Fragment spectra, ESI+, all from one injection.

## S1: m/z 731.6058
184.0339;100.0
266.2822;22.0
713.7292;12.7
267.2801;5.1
The ion is C41H84N2O6P+. A better scan would help confirm this. Some main peaks are unassigned, so the spectrum may be mixed. Observed at 3283 s.

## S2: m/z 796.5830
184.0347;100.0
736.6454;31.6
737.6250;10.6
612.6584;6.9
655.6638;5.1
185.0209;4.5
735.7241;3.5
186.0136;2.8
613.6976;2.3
Ion formula probably C45H83NO8P+. A better scan would help confirm this. Observed at 3284 s.

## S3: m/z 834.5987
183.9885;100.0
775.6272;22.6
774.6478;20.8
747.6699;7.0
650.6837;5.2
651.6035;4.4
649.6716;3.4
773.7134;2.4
Ion formula probably C48H85NO8P+. A better scan would help confirm this. Observed at 3290 s.

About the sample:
Source: Homo sapiens
Instrument: LTQ Orbitrap Velos
Study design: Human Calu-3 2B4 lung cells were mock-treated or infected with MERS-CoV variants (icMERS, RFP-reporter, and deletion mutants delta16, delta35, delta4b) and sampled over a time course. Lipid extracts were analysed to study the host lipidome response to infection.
Sample metadata: time: 7 hours; treatment: MERS-CoV delta35 mutant infection; material: Calu-3 2B4 cells; method: lipidomics, positive mode
Data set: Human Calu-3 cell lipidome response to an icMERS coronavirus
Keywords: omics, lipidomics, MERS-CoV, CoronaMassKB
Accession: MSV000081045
